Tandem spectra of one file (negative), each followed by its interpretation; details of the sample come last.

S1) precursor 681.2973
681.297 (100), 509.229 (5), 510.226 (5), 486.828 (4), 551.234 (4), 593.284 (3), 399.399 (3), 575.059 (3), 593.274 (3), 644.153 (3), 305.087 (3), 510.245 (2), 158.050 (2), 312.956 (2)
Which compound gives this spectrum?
Unassigned. RT 7.5 min. Energy setting: 10.

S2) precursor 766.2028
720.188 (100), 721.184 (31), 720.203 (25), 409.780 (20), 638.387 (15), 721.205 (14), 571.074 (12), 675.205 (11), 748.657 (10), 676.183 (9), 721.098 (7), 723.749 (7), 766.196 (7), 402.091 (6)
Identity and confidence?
Losses from the precursor: CH3NO to 721.184, CH2O2 to 720.203. RT 7.5 min. Energy setting: 10.

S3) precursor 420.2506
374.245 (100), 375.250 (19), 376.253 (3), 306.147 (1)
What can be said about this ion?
Tentative composition C22H34N3O5-. Estimated probability 0.82. RT 7.5 min. Energy setting: 10.
Peaks:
374.245 C21H32N3O3- (loss of CH2O2)

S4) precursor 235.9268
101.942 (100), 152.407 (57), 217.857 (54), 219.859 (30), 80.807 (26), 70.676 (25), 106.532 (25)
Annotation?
Likely inorganic or metal-containing ion. A better scan would help confirm this. Estimated probability 0.78. RT 7.6 min. Energy setting: 10.

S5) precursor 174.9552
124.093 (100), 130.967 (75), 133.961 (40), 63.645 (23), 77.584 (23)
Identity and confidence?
Tentative composition CH5O6P2-. Some main peaks are unassigned, so the spectrum may be mixed. RT 7.8 min. Energy setting: 10.

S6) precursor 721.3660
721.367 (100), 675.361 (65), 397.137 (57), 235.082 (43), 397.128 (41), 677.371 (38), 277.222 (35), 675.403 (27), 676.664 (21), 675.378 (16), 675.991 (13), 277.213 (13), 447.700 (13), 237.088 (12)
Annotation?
Losses from the precursor: CH2O2 to 675.361. RT 8.1 min. Energy setting: 10.

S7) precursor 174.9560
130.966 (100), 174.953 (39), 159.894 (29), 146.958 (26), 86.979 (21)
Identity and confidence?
Likely inorganic or metal-containing ion. A better scan would help confirm this. Estimated probability 0.78. RT 8.3 min. Energy setting: 10.

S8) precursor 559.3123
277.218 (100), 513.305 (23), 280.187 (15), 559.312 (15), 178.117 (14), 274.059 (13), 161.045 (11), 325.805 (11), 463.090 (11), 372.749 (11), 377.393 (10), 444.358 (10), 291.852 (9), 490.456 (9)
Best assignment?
Candidate ion formulas, none certain: C29H43N4O7- (score 0.10, explains 36%). RT 8.7 min. Energy setting: 10.

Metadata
MS platform: Waters SYNAPT G2-S
